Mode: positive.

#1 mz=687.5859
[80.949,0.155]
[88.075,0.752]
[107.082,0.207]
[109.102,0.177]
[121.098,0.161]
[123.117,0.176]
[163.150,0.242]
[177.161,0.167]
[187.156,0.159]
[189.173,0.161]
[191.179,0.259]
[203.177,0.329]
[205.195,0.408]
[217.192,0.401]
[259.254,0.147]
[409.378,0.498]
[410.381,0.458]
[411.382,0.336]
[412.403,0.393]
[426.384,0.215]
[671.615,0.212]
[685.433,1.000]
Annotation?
Tentative composition C44H79O5+. This scan alone may not settle the call. Retention 19.4 min.

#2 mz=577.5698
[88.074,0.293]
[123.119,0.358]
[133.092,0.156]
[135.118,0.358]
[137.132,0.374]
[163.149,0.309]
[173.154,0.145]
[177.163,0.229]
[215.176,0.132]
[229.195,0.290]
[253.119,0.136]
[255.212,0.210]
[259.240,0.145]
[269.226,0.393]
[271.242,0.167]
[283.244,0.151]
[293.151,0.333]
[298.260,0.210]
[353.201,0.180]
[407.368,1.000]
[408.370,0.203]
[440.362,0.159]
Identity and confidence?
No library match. No confident formula. By mass alone: 163.149 C12H19+, 135.118 C10H15+, 88.074 C4H10NO+. Retention 19.5 min.

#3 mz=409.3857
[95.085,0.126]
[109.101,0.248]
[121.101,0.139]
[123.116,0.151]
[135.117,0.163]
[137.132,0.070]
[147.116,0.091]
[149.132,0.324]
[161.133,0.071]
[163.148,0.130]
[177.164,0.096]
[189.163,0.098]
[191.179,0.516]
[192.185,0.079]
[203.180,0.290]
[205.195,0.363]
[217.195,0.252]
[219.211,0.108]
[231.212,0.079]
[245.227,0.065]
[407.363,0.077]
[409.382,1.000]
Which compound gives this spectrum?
The ion is C30H49+. This scan alone may not settle the call. Retention 20.0 min.
Fragment ions: m/z 409.382 precursor | m/z 245.227 C18H29+ | m/z 231.212 C17H27+ | m/z 219.211 C16H27+ | m/z 217.195 C16H25+ | m/z 205.195 C15H25+ | m/z 203.180 C15H23+ | m/z 191.179 C14H23+ | m/z 189.163 C14H21+ | m/z 177.164 C13H21+ | m/z 163.148 C12H19+ | m/z 161.133 C12H17+ | m/z 149.132 C11H17+ | m/z 147.116 C11H15+ | m/z 137.132 C10H17+ | m/z 135.117 C10H15+ | m/z 123.116 C9H15+ | m/z 121.101 C9H13+ | m/z 109.101 C8H13+ | m/z 95.085 C7H11+

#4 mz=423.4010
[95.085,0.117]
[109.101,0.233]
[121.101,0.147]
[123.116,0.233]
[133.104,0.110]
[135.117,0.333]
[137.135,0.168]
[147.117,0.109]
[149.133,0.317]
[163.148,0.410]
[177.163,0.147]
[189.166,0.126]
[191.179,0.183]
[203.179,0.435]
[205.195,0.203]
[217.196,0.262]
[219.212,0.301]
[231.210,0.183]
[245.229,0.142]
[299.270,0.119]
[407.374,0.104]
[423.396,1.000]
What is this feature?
Tentative composition C31H51+. This scan alone may not settle the call. Retention 19.7 min.
Fragment ions: m/z 423.396 precursor | m/z 299.270 C22H35+ | m/z 245.229 C18H29+ | m/z 231.210 C17H27+ | m/z 219.212 C16H27+ | m/z 217.196 C16H25+ | m/z 205.195 C15H25+ | m/z 203.179 C15H23+ | m/z 191.179 C14H23+ | m/z 177.163 C13H21+ | m/z 163.148 C12H19+ | m/z 149.133 C11H17+ | m/z 147.117 C11H15+ | m/z 135.117 C10H15+ | m/z 123.116 C9H15+ | m/z 121.101 C9H13+ | m/z 109.101 C8H13+ | m/z 95.085 C7H11+

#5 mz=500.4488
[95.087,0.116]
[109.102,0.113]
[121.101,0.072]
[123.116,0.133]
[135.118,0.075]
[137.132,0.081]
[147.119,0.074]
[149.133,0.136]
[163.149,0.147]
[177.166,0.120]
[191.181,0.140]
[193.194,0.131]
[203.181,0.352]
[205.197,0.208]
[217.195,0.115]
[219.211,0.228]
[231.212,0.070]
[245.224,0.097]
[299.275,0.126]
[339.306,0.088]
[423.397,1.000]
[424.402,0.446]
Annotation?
Ion C33H58NO2+, likely [M+NH4]+ of C33H54O2; structure open. This scan alone may not settle the call. Retention 19.7 min.
Fragment ions: m/z 423.397 C31H51+ | m/z 339.306 C25H39+ | m/z 299.275 C22H35+ | m/z 245.224 C18H29+ | m/z 231.212 C17H27+ | m/z 219.211 C16H27+ | m/z 217.195 C16H25+ | m/z 205.197 C15H25+ | m/z 203.181 C15H23+ | m/z 193.194 C14H25+ | m/z 163.149 C12H19+ | m/z 149.133 C11H17+ | m/z 137.132 C10H17+ | m/z 135.118 C10H15+ | m/z 123.116 C9H15+ | m/z 121.101 C9H13+ | m/z 109.102 C8H13+ | m/z 95.087 C7H11+

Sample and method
Sample origin: Euphorbia abdelkuri
Mass spectrometer: Maxis II q-TOF
Preparation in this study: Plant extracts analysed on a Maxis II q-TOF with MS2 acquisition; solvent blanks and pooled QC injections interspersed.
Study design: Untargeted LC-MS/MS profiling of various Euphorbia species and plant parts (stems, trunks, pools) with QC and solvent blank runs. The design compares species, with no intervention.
Project: Various plant parts
Tags: Euphorbia, LC-MS
Accession: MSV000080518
